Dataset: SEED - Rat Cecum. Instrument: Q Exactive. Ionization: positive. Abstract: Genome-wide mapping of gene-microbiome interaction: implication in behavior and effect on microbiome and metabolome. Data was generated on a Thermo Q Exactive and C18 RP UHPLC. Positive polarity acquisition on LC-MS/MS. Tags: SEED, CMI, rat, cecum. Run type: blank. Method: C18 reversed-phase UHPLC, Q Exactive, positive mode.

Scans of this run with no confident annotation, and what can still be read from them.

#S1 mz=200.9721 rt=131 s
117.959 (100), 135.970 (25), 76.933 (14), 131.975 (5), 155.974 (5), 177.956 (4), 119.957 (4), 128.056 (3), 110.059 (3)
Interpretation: Likely inorganic or metal-containing ion.

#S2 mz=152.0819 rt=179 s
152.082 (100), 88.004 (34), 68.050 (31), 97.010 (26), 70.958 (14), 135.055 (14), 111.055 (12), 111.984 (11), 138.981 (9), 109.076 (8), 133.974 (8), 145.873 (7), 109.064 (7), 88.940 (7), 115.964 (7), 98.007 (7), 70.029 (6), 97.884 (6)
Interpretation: Ion formula C7H10N3O+; adduct and structure open. This scan alone may not settle the call.

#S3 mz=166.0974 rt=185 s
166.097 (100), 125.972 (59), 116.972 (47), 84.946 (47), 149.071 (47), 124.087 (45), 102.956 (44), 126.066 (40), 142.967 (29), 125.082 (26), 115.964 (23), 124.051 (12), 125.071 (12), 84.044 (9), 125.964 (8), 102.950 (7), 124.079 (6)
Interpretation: Ion formula C8H12N3O+; adduct and structure open.

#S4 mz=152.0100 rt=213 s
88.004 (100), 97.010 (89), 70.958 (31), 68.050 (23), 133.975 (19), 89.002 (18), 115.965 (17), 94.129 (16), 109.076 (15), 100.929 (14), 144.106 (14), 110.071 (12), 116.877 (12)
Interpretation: Unknown.

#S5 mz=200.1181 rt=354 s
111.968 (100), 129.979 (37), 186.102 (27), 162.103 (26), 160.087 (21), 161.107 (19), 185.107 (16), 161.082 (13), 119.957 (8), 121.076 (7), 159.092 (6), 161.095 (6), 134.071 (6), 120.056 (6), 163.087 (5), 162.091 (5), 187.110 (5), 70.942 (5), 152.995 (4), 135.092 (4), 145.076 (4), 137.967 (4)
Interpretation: Best ion formula, uncertain: C12H14N3+. Some main peaks are unassigned, so the spectrum may be mixed.

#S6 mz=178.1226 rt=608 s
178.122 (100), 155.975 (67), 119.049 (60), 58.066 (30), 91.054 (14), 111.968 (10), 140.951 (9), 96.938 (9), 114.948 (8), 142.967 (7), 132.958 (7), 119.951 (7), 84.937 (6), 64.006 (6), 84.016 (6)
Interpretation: Ion formula C11H16NO+; adduct and structure open.

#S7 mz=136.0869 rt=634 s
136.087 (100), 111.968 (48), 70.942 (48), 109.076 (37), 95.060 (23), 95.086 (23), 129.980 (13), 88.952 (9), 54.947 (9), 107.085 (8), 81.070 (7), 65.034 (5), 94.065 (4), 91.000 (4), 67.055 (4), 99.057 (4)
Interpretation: Best ion formula, uncertain: C7H10N3+. The call may need more than this one scan.

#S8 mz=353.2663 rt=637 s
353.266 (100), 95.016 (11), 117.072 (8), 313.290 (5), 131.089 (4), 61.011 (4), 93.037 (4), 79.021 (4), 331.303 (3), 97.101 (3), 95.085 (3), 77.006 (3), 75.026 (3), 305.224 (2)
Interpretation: Unknown.

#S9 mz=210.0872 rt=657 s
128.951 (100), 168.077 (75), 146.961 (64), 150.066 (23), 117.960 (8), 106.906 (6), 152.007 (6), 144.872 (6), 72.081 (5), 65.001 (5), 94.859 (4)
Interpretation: C9H12N3O3+; most likely C9H11N3O3 as [M+H]+. No structure assigned. Some main peaks are unassigned, so the spectrum may be mixed.

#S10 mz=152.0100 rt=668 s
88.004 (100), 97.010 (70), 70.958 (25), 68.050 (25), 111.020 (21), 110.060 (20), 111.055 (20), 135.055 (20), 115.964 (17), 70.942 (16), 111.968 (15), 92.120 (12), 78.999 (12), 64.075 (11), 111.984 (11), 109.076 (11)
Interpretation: Unknown.
